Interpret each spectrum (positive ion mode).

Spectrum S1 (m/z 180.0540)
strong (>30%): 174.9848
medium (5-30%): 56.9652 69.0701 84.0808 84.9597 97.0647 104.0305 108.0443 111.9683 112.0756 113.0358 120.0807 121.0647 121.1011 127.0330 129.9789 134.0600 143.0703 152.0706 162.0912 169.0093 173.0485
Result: By mass alone: 108.0443 C6H6NO+. No confident formula. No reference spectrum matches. Observed at 1.4 min.

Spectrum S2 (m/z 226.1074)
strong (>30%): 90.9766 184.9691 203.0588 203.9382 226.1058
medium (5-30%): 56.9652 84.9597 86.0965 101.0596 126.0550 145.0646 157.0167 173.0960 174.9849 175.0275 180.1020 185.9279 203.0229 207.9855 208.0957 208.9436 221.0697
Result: Losses from the precursor: CH2O2 to 180.1020. Composition C11H16NO4+; not identified further. A better scan would help confirm this. Some main peaks are unassigned, so the spectrum may be mixed. Observed at 1.6 min.

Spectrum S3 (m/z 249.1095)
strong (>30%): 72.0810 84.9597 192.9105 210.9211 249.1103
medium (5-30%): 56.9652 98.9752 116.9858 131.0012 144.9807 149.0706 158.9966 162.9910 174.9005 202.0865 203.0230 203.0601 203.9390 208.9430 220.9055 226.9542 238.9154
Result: By mass alone: 72.0810 C4H10N+. No confident formula. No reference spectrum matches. Observed at 1.6 min.

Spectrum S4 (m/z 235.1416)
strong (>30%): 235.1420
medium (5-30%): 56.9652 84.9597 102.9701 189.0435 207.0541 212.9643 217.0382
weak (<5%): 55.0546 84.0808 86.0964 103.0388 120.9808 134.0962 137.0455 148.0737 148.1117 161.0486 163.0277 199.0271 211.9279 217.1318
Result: Composition C11H20N2NaO2+; not identified further. This ion alone may not settle the call. Observed at 1.5 min.

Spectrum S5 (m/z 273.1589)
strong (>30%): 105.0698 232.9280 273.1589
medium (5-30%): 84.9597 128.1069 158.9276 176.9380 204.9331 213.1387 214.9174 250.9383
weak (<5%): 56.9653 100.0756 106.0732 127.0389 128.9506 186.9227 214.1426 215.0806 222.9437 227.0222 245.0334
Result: Peaks explained: 213.1387 C14H17N2+, 128.1069 C7H14NO+, 105.0698 C8H9+. Best ion formula, uncertain: C16H21N2O2+. Observed at 1.6 min.

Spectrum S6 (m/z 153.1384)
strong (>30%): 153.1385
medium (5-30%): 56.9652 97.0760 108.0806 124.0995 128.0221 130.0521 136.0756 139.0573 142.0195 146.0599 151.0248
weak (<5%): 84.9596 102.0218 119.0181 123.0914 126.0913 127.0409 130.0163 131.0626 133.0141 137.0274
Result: Losses from the precursor: C2H7N to 108.0806, C4H8 to 97.0760. Best ion formula, uncertain: C9H17N2+. A better scan would help confirm this. Observed at 1.4 min.

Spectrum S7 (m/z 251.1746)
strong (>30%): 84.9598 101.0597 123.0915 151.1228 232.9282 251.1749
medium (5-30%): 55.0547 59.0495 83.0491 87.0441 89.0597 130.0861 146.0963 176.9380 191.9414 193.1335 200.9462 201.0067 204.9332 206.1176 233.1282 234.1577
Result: Losses from the precursor: C2H7N to 206.1176. By mass alone: 151.1228 C9H15N2+, 130.0861 C6H12NO2+, 123.0915 C7H11N2+, 101.0597 C5H9O2+, 87.0441 C4H7O2+. No confident formula. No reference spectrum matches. Observed at 1.5 min.

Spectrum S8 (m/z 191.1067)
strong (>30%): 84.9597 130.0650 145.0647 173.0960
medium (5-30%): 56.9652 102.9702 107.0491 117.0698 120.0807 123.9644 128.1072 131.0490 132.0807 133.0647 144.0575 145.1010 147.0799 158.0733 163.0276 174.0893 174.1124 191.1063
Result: Losses from the precursor: H2O to 173.0960, C2H6O to 145.0647. Composition C12H15O2+; not identified further. Possibly formed in the source. Observed at 1.6 min.

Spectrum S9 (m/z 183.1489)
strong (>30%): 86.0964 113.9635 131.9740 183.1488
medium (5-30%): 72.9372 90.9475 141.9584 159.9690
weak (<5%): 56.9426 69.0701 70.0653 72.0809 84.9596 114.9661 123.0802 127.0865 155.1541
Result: Composition C10H19N2O+; not identified further. This ion alone may not settle the call. Some main peaks are unassigned, so the spectrum may be mixed. Observed at 1.8 min.

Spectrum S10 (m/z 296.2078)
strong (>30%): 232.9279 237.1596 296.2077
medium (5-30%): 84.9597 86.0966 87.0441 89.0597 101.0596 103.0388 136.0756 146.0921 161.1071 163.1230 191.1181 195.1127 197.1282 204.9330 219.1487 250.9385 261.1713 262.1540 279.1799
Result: Losses from the precursor: H2O + NH3 to 261.1713. By mass alone: 163.1230 C10H15N2+, 161.1071 C10H13N2+, 146.0921 C5H12N3O2+, 89.0597 C4H9O2+, 87.0441 C4H7O2+. Possible markers: 89.0597 (polyethylene glycol unit). No confident formula. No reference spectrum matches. Observed at 1.6 min.

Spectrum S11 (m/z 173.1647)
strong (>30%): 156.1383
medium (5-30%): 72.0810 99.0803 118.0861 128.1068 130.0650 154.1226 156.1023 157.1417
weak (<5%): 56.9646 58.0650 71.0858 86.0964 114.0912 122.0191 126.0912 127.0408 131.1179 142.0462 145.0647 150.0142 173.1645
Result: Losses from the precursor: NH3 to 156.1383. Fragment formulas: 156.1383 C9H18NO+, 128.1068 C7H14NO+, 72.0810 C4H10N+. C9H21N2O+; most likely C9H20N2O as [M+H]+. No structure assigned. Observed at 1.5 min.
Ranked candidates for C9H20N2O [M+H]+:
- N-(3-aminopropyl)hexanamide, CCCCCC(=O)NCCCN (in silico): 13%
- N-(3-aminopropyl)-2,3-dimethylbutanamide, CC(C)C(C)C(=O)NCCCN: 5%
- N-(3-aminopropyl)-3-methylpentanamide, CCC(C)CC(=O)NCCCN: 3%
- something else: 79%

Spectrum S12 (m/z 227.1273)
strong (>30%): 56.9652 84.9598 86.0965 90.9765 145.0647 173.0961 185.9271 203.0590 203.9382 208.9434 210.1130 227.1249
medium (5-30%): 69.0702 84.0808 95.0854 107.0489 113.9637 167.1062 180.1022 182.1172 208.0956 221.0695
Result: Losses from the precursor: 3 H2O to 173.0961, C2H4O2 to 167.1062, C5H8O4 to 95.0854. By mass alone: 107.0489 C7H7O+, 95.0854 C7H11+, 86.0965 C5H12N+, 84.0808 C5H10N+, 69.0702 C5H9+. Possible markers: 86.0965 (leucine or isoleucine immonium), 84.0808 (lysine or pipecolate immonium). No confident formula. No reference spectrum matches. Observed at 1.7 min.

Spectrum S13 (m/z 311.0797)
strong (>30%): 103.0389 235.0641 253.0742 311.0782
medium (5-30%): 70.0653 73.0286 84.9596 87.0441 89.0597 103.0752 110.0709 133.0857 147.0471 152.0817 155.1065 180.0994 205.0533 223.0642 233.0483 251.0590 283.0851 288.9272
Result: Losses from the precursor: CO to 283.0851. By mass alone: 155.1065 C9H15O2+, 103.0389 C4H7O3+, 89.0597 C4H9O2+, 87.0441 C4H7O2+, 73.0286 C3H5O2+. Possible markers: 89.0597 (polyethylene glycol unit). No confident formula. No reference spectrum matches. Observed at 1.6 min.

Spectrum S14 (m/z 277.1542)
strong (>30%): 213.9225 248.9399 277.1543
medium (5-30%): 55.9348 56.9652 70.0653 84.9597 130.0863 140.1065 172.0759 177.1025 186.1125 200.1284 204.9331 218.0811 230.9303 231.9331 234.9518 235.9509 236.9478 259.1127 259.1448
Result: Losses from the precursor: H2O to 259.1448, C3H9N to 218.0811. Best ion formula, uncertain: C15H21N2O3+. This ion alone may not settle the call. Observed at 1.5 min.

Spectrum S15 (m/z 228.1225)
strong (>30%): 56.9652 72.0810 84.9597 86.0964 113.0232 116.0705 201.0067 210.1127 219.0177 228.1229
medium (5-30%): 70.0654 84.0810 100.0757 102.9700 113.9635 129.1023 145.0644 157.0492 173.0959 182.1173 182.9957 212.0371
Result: Losses from the precursor: H2O to 210.1127, CH2O2 to 182.1173. C11H18NO4+; most likely C11H17NO4 as [M+H]+. No structure assigned. Observed at 1.6 min.

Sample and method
Sample origin: Homo sapiens
Acquired on: Q Exactive
Study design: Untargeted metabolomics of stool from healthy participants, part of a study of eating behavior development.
Sample metadata: clinical group: healthy; material: stool; method: C18 RP-UHPLC, Q Exactive, positive mode; extract: ethanol-water (9:1)
Study: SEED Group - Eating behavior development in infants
